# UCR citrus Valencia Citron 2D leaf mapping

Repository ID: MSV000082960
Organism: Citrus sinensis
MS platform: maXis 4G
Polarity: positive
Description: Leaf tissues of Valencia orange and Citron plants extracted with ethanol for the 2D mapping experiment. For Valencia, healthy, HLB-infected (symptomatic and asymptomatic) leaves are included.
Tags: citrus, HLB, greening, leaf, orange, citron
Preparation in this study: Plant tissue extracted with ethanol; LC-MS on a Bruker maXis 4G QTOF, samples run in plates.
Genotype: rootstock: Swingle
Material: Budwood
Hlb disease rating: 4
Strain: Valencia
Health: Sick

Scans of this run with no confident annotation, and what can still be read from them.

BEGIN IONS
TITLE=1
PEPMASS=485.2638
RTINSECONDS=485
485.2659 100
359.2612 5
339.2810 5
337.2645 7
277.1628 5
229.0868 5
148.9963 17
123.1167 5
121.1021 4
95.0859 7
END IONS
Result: Ion formula probably C23H43NaO7P+. A better scan would help confirm this.

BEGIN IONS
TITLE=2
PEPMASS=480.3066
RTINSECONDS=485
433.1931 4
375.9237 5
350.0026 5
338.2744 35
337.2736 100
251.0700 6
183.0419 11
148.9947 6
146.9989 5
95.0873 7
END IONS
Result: Ion formula C23H47NO7P+; adduct and structure open. Class: Glycerophospholipids. A better scan would help confirm this. (p = 0.94).
Peaks: 183.0419 C5H12O5P+ | 337.2736 C21H37O3+

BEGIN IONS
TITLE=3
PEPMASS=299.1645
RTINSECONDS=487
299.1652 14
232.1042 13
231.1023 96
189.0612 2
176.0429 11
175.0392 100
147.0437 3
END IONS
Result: Ion formula C19H23O3+; adduct and structure open. A better scan would help confirm this. (p = 0.91).
Peaks: 175.0392 C10H7O3+ | 231.1023 C14H15O3+ loss of C5H8

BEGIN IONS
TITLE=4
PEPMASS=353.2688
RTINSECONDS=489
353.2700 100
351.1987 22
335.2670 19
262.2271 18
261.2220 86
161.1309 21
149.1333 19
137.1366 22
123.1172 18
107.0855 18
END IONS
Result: Ion formula C21H37O4+; adduct and structure open. Some main peaks are unassigned, so the spectrum may be mixed.

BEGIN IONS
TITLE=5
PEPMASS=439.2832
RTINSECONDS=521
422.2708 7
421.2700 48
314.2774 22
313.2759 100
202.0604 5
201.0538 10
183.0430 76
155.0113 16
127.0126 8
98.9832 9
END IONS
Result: Ion formula probably C21H44O7P+. A better scan would help confirm this.

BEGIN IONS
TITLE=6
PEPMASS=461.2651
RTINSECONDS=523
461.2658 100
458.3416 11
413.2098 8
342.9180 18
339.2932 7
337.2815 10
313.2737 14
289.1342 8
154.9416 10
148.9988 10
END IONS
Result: Ion formula probably C21H43NaO7P+. This ion alone may not settle the call.

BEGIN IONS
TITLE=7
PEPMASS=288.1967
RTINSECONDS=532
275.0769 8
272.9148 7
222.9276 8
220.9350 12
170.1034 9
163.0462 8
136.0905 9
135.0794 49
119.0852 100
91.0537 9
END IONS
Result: Ion formula probably C18H26NO2+. A better scan would help confirm this. (p = 0.77).
Peaks: 91.0537 C7H7+ | 119.0852 C9H11+

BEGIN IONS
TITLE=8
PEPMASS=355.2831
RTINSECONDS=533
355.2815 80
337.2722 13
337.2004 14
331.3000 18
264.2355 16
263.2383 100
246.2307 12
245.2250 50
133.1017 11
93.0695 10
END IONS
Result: Precursor loses H2O to 337.2722. Small ions: 133.1017 C10H13+, 93.0695 C7H9+.
